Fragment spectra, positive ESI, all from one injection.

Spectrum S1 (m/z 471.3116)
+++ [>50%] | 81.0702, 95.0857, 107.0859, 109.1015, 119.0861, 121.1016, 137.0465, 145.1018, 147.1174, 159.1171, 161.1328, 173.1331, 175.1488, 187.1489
Low-mass fragments fit 173.1331 C13H17+, 161.1328 C12H17+, 159.1171 C12H15+, 147.1174 C11H15+, 145.1018 C11H13+, 137.0465 C5H5N4O+, 121.1016 C9H13+, 119.0861 C9H11+, 109.1015 C8H13+, 107.0859 C8H11+, 95.0857 C7H11+, 81.0702 C6H9+. Formula: undetermined. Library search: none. Retention time: 235 s.

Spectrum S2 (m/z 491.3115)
+ [<10%] | 81.0702 [C6H9+], 405.2386 [C22H33N2O5+ (loss of C5H10O)]
++ [10-50%] | 100.1123 [C6H14N+], 128.0711 [C6H10NO2+], 128.1075 [C7H14NO+], 130.0869 [C6H12NO2+], 166.1595 [C11H20N+], 183.1864 [C11H23N2+], 255.1707 [C13H23N2O3+], 327.1960 [C21H27O3+], 474.3052, 491.3135 [C27H43N2O6+ precursor]
+++ [>50%] | 84.0810 [C5H10N+], 473.3018 [C27H41N2O5+ (loss of H2O)]
Best ion formula, uncertain: C27H43N2O6+. (p = 0.77). Retention time: 238 s.

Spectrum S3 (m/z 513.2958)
++ [10-50%] | 59.0497 [C3H7O+], 81.0702 [C6H9+], 86.0966 [C5H12N+], 93.0702 [C7H9+], 95.0857 [C7H11+], 107.0858 [C8H11+], 109.1015 [C8H13+], 119.0860 [C9H11+], 131.0709 [C6H11O3+], 327.1742 [C24H23O+], 367.1891 [C21H28NaO4+], 480.2789
+++ [>50%] | 468.2729 [C26H39NNaO5+ (loss of CH3NO)], 513.2941 [C27H42N2NaO6+ precursor]
Best ion formula, uncertain: C27H42N2NaO6+. Another ion of the same compound would help confirm this. (p = 0.57). Retention time: 238 s.

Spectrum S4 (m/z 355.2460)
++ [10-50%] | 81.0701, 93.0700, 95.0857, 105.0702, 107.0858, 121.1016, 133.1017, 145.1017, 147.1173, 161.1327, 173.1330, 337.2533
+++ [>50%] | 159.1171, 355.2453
Low-mass fragments fit 173.1330 C13H17+, 161.1327 C12H17+, 159.1171 C12H15+, 147.1173 C11H15+, 145.1017 C11H13+, 133.1017 C10H13+, 121.1016 C9H13+, 107.0858 C8H11+, 105.0702 C8H9+, 95.0857 C7H11+, 93.0700 C7H9+, 81.0701 C6H9+. Tentative formulas, best first: C18H36NaO5+ (score 0.11, explains 95%). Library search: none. Retention time: 239 s.

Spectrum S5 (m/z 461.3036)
++ [10-50%] | 69.0703 [C5H9+], 86.0966 [C5H12N+], 130.0868 [C6H12NO2+], 133.0654 [C9H9O+], 202.1235 [C13H16NO+], 208.0975 [C11H14NO3+], 338.1795, 375.2285 [C21H31N2O4+ (loss of C5H10O)], 405.2391 [C22H33N2O5+ (loss of C4H8)], 461.3026 [C26H41N2O5+ precursor]
+++ [>50%] | 84.0810 [C5H10N+], 274.1441 [C16H20NO3+], 337.1762 [C17H25N2O5+], 393.2390 [C21H33N2O5+ (loss of C5H8)]
Likely formula C26H40N2O5 ([M+H]+, ion C26H41N2O5+). (p = 0.87). Retention time: 242 s.

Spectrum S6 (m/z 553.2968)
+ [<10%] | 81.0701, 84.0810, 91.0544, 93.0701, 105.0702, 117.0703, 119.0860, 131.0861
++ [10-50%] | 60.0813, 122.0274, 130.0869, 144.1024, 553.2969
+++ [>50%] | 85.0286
Low-mass fragments fit 144.1024 C7H14NO2+, 131.0861 C10H11+, 130.0869 C6H12NO2+, 119.0860 C9H11+, 117.0703 C9H9+, 105.0702 C8H9+, 93.0701 C7H9+, 91.0544 C7H7+, 85.0286 C4H5O2+, 84.0810 C5H10N+, 81.0701 C6H9+, 60.0813 C3H10N+. Formula: undetermined. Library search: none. Retention time: 243 s.

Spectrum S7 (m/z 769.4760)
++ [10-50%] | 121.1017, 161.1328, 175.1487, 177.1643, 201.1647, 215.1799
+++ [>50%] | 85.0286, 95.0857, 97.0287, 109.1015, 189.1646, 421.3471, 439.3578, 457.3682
Low-mass fragments fit 161.1328 C12H17+, 121.1017 C9H13+, 109.1015 C8H13+, 97.0287 C5H5O2+, 95.0857 C7H11+, 85.0286 C4H5O2+. Formula: undetermined. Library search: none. Retention time: 245 s.

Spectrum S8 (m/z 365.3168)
+ [<10%] | 93.0701 [C7H9+], 95.0857 [C7H11+], 133.1018 [C10H13+], 138.1284 [C9H16N+], 175.1488 [C13H19+]
++ [10-50%] | 70.0655 [C4H8N+], 81.0701 [C6H9+], 105.0702 [C8H9+], 119.0860 [C9H11+], 331.2832, 348.3094
+++ [>50%] | 72.0812 [C4H10N+], 330.2796 [C22H36NO+ (loss of H2O + NH3)], 347.3062 [C22H39N2O+ (loss of H2O)]
Tentatively the lipid FA 18:3;O amide of putrescine (C22H40N2O2, [M+H]+). (p = 0.81). Retention time: 254 s.

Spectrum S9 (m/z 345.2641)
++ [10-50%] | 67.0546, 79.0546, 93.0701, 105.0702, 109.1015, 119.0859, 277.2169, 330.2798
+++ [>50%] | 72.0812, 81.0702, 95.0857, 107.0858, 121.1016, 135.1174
Low-mass fragments fit 135.1174 C10H15+, 121.1016 C9H13+, 119.0859 C9H11+, 109.1015 C8H13+, 107.0858 C8H11+, 105.0702 C8H9+, 95.0857 C7H11+, 93.0701 C7H9+, 81.0702 C6H9+, 79.0546 C6H7+, 72.0812 C4H10N+, 67.0546 C5H7+. Formula: undetermined. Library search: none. Retention time: 254 s.

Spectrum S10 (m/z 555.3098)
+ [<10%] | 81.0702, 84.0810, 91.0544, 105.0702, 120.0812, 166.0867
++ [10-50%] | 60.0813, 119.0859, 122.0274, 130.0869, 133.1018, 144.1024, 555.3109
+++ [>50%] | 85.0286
Low-mass fragments fit 144.1024 C7H14NO2+, 133.1018 C10H13+, 130.0869 C6H12NO2+, 120.0812 C8H10N+, 119.0859 C9H11+, 105.0702 C8H9+, 91.0544 C7H7+, 85.0286 C4H5O2+, 84.0810 C5H10N+, 81.0702 C6H9+, 60.0813 C3H10N+. Tentative formulas, best first: C28H47N2O7S+ (score 0.30, explains 100%). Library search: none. Retention time: 258 s.

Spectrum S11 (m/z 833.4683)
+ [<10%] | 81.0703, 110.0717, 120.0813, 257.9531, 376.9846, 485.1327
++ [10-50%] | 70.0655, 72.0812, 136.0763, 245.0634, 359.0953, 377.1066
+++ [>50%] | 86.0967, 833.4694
Low-mass fragments fit 136.0763 C8H10NO+, 120.0813 C8H10N+, 110.0717 C5H8N3+, 86.0967 C5H12N+, 81.0703 C6H9+, 72.0812 C4H10N+, 70.0655 C4H8N+. Formula: undetermined. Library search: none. Retention time: 260 s.

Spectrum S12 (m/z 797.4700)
++ [10-50%] | 85.0286 [C4H5O2+], 95.0857 [C7H11+], 109.1015 [C8H13+], 135.1174 [C10H15+], 161.1327 [C12H17+], 163.0603 [C6H11O5+], 163.1484 [C12H19+], 175.1487 [C13H19+], 177.1643 [C13H21+], 203.1801 [C15H23+], 217.1955 [C16H25+], 441.3733 [C30H49O2+]
+++ [>50%] | 141.0189 [C6H5O4+], 423.3628 [C30H47O+]
Tentatively Soyasaponin III, CC1(C)CC(O)C2(C)CCC3(C)C(=CCC4C5(C)CCC(OC6OC(C(=O)O)C(O)C(O)C6OC6OC(CO)C(O)C(O)C6O)C(C)(CO)C5CCC43C)C2C1 or a related isomer (C42H68O14, [M+H]+). (p = 0.52). Retention time: 261 s.
Possible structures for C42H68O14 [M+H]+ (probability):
  Soyasaponin III, CC1(C)CC(O)C2(C)CCC3(C)C(=CCC4C5(C)CCC(OC6OC(C(=O)O)C(O)C(O)C6OC6OC(CO)C(O)C(O)C6O)C(C)(CO)C5CCC43C)C2C1 0.29
  none of these 0.71

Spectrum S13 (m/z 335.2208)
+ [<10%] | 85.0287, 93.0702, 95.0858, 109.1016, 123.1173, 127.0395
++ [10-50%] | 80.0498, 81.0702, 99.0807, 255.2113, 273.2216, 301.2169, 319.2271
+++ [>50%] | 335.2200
Low-mass fragments fit 127.0395 C6H7O3+, 123.1173 C9H15+, 109.1016 C8H13+, 99.0807 C6H11O+, 95.0858 C7H11+, 93.0702 C7H9+, 85.0287 C4H5O2+, 81.0702 C6H9+, 80.0498 C5H6N+. Formula: undetermined. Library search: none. Retention time: 262 s.

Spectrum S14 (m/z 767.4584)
++ [10-50%] | 95.0857 [C7H11+], 107.0858 [C8H11+], 135.1173 [C10H15+], 149.1329 [C11H17+], 163.1483 [C12H19+], 175.1487 [C13H19+], 177.1642 [C13H21+], 189.1645 [C14H21+], 424.3662, 441.3732 [C30H49O2+]
+++ [>50%] | 109.1015 [C8H13+], 141.0188 [C6H5O4+], 203.1800 [C15H23+], 423.3625 [C30H47O+]
Likely Soyasaponin IV, CC1(C)CC(O)C2(C)CCC3(C)C(=CCC4C5(C)CCC(OC6OC(C(=O)O)C(O)C(O)C6OC6OCC(O)C(O)C6O)C(C)(CO)C5CCC43C)C2C1 or a close isomer (C41H66O13, [M+H]+). (p = 0.89). Retention time: 266 s.
Possible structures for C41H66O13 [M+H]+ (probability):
  Soyasaponin IV, CC1(C)CC(O)C2(C)CCC3(C)C(=CCC4C5(C)CCC(OC6OC(C(=O)O)C(O)C(O)C6OC6OCC(O)C(O)C6O)C(C)(CO)C5CCC43C)C2C1 0.18
  none of these 0.82

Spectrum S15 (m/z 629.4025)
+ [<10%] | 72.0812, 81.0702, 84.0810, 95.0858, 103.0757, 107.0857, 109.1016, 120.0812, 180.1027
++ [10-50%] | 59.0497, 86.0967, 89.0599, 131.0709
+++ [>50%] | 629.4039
Low-mass fragments fit 131.0709 C6H11O3+, 120.0812 C8H10N+, 109.1016 C8H13+, 107.0857 C8H11+, 103.0757 C5H11O2+, 95.0858 C7H11+, 89.0599 C4H9O2+, 86.0967 C5H12N+, 84.0810 C5H10N+, 81.0702 C6H9+, 72.0812 C4H10N+, 59.0497 C3H7O+. Tentative formulas, best first: C32H57N2O10+ (score 0.23, explains 96%). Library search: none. Retention time: 267 s.

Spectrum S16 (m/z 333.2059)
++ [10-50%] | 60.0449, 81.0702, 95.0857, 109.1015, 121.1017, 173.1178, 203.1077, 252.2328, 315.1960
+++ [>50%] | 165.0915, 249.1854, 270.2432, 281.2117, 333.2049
Neutral losses: H2O to 315.1960. Low-mass fragments fit 173.1178 C9H17O3+, 165.0915 C10H13O2+, 121.1017 C9H13+, 109.1015 C8H13+, 95.0857 C7H11+, 81.0702 C6H9+, 60.0449 C2H6NO+. Formula: undetermined. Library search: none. Retention time: 270 s.

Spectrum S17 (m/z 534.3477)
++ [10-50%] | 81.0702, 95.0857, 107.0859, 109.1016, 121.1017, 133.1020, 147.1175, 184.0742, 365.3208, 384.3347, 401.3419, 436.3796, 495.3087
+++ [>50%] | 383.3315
Best ion formula, uncertain: C27H52NO7S+. A better scan would help confirm this. Retention time: 271 s.

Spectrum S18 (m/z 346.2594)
++ [10-50%] | 67.0547 [C5H7+], 81.0702 [C6H9+], 93.0701 [C7H9+], 95.0857 [C7H11+], 107.0858 [C8H11+], 109.1016 [C8H13+], 121.1017 [C9H13+], 133.1018 [C10H13+], 173.1178 [C9H17O3+], 276.2044, 294.2149, 311.2222 [C18H31O4+ (loss of H2O + NH3)]
+++ [>50%] | 275.2010 [C18H27O2+ (loss of H9NO3)], 293.2116 [C18H29O3+ (loss of 2 H2O + NH3)]
Tentatively the lipid FA 18:2;O3 (C18H32O5, [M+NH4]+). (p = 0.69). Retention time: 271 s.

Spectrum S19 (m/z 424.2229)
++ [10-50%] | 81.0701 [C6H9+], 84.0810 [C5H10N+], 95.0857 [C7H11+], 105.0702 [C8H9+], 107.0858 [C8H11+], 109.1015 [C8H13+], 121.1017 [C9H13+], 186.1286 [C13H16N+], 333.1966 [C22H25N2O+ (loss of C2H5NO3)], 379.2022 [C23H27N2O3+ (loss of CH3NO)]
+++ [>50%] | 120.0813 [C8H10N+], 148.0762 [C9H10NO+], 231.1496 [C14H19N2O+], 277.1552 [C15H21N2O3+]
Likely formula C24H29N3O4 ([M+H]+, ion C24H30N3O4+). Likely class: Carboxylic acids and derivatives. A better scan would help confirm this. (p = 0.71). Retention time: 272 s.

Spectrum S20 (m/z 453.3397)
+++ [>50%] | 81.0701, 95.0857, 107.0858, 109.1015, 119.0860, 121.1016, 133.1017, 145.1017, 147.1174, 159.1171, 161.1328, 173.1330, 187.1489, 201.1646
Tentative formulas, best first: C27H49O3S+ (score 0.57, explains 96%). If C27H49O3S+: peaks explained: 201.1646 C15H21+, 187.1489 C14H19+, 173.1330 C13H17+, 161.1328 C12H17+, 159.1171 C12H15+, 147.1174 C11H15+, 145.1017 C11H13+, 133.1017 C10H13+, 121.1016 C9H13+, 119.0860 C9H11+, 109.1015 C8H13+, 107.0858 C8H11+, 95.0857 C7H11+, 81.0701 C6H9+. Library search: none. Retention time: 274 s.

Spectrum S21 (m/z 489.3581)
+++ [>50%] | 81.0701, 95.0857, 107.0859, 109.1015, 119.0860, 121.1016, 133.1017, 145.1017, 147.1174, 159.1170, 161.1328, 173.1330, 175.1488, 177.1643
Low-mass fragments fit 173.1330 C13H17+, 161.1328 C12H17+, 159.1170 C12H15+, 147.1174 C11H15+, 145.1017 C11H13+, 133.1017 C10H13+, 121.1016 C9H13+, 119.0860 C9H11+, 109.1015 C8H13+, 107.0859 C8H11+, 95.0857 C7H11+, 81.0701 C6H9+. Formula: undetermined. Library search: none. Retention time: 274 s.

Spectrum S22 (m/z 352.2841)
++ [10-50%] | 81.0702 [C6H9+], 85.0650 [C5H9O+], 95.0858 [C7H11+], 121.1017 [C9H13+], 151.1123 [C10H15O+], 239.1376, 270.1381, 281.2269 [C21H29+ (loss of H9NO3)], 300.2410, 318.2515, 320.1701, 352.2833 [C21H38NO3+ precursor]
+++ [>50%] | 299.2375 [C21H31O+ (loss of 2 H2O + NH3)], 317.2481 [C21H33O2+ (loss of H2O + NH3)]
Likely formula C21H34O3 ([M+NH4]+, ion C21H38NO3+). (p = 0.90). Retention time: 279 s.
Possible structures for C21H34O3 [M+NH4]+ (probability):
  5alpha-pregnan-3alpha,11beta-diol-20-one, CC(=O)C1CCC2C3CCC4CC(O)CCC4(C)C3C(O)CC12C 0.14
  CC(=O)C1CCC2C3CC(O)C4CC(O)CCC4(C)C3CCC12C 0.10
  3alpha,12alpha-Dihydroxy-5beta-pregnan-20-one, CC(=O)C1CCC2C3CCC4CC(O)CCC4(C)C3CC(O)C12C 0.04
  CC(=O)C1(O)CCC2C3CCC4CC(O)CCC4(C)C3CCC21C 0.04
  none of these 0.68

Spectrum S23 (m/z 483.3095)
+++ [>50%] | 81.0702 [C6H9+], 95.0857 [C7H11+], 107.0858 [C8H11+], 109.1016 [C8H13+], 119.0861 [C9H11+], 126.0225, 145.1017 [C11H13+], 147.1174 [C11H15+], 159.1171 [C12H15+], 161.1327 [C12H17+], 173.1331 [C13H17+], 175.1486 [C13H19+], 440.3284, 483.3103 [C28H44NaO5+ precursor]
Best ion formula, uncertain: C28H44NaO5+. Another ion of the same compound would help confirm this. (p = 0.53). Retention time: 281 s.

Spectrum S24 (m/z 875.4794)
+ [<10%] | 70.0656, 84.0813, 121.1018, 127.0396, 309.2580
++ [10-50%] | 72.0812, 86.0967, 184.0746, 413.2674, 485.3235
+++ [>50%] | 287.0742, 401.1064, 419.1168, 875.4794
Low-mass fragments fit 127.0396 C6H7O3+, 121.1018 C9H13+, 86.0967 C5H12N+, 84.0813 C5H10N+, 72.0812 C4H10N+, 70.0656 C4H8N+. Formula: undetermined. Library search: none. Retention time: 282 s.

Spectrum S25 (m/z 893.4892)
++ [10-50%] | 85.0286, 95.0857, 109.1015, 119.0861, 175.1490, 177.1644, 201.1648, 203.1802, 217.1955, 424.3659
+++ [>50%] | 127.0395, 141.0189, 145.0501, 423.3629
Low-mass fragments fit 145.0501 C6H9O4+, 141.0189 C6H5O4+, 127.0395 C6H7O3+, 119.0861 C9H11+, 109.1015 C8H13+, 95.0857 C7H11+, 85.0286 C4H5O2+. Formula: undetermined. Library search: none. Retention time: 287 s.

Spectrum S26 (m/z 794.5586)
+ [<10%] | 145.1018 [C11H13+], 335.2373 [C24H31O+], 354.2515
++ [10-50%] | 147.1174 [C11H15+], 325.2532 [C23H33O+], 326.2564, 353.2481 [C24H33O2+], 372.2621, 390.2727, 406.2961 [C24H40NO4+]
+++ [>50%] | 371.2588 [C24H35O3+], 389.2694 [C24H37O4+]
Best ion formula, uncertain: C48H76NO8+. Another ion of the same compound would help confirm this. (p = 0.67). Retention time: 289 s.

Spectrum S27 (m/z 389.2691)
++ [10-50%] | 95.0857 [C7H11+], 107.0858 [C8H11+], 145.1017 [C11H13+], 161.1326 [C12H17+], 213.1645 [C16H21+], 309.2581 [C23H33+ (loss of CH4O4)], 326.2566, 335.2375 [C24H31O+ (loss of 3 H2O)], 353.2480 [C24H33O2+ (loss of 2 H2O)], 355.2637, 372.2619
+++ [>50%] | 147.1174 [C11H15+], 325.2531 [C23H33O+ (loss of CH2O2 + H2O)], 371.2586 [C24H35O3+ (loss of H2O)]
Likely formula C24H36O4 ([M+H]+, ion C24H37O4+). (p = 0.85). Retention time: 291 s.
Possible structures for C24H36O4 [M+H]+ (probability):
  3,12-Diketocholanic acid, CC(CCC(=O)O)C1CCC2C3CCC4CC(=O)CCC4(C)C3CC(=O)C12C 0.48
  7,12-Dioxo-5beta-cholan-24-oic acid, CC(CCC(=O)O)C1CCC2C3C(=O)CC4CCCCC4(C)C3CC(=O)C12C 0.04
  CC(CCC(=O)O)C1CCC2C3CCC4CCCC(=O)C4(C)C3CC(=O)C12C 0.04
  3,7-Diketocholanic acid, CC(CCC(=O)O)C1CCC2C3C(=O)CC4CC(=O)CCC4(C)C3CCC12C 0.03
  none of these 0.41

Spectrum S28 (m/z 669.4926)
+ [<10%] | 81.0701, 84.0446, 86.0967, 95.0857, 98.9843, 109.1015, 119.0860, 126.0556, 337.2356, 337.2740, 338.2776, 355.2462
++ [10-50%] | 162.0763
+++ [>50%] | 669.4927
Low-mass fragments fit 162.0763 C6H12NO4+, 126.0556 C6H8NO2+, 119.0860 C9H11+, 109.1015 C8H13+, 95.0857 C7H11+, 86.0967 C5H12N+, 84.0446 C4H6NO+, 81.0701 C6H9+. Formula: undetermined. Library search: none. Retention time: 293 s.

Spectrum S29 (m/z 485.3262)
++ [10-50%] | 81.0701 [C6H9+], 85.0286 [C4H5O2+], 95.0857 [C7H11+], 106.0502, 109.1015 [C8H13+], 121.1016 [C9H13+], 126.0224, 155.0107, 175.1487 [C13H19+], 299.2584 [C18H35O3+], 439.3215 [C29H43O3+ (loss of CH2O2)]
+++ [>50%] | 88.0395, 149.0965 [C10H13O+], 300.2619
Likely formula C30H44O5 ([M+H]+, ion C30H45O5+). Likely class: Prenol lipids. (p = 0.79). Retention time: 294 s.

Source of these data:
Source: Mus musculus
Acquired on: Q-Exactive
Material: feces
Dataset: assorted dataset
MassIVE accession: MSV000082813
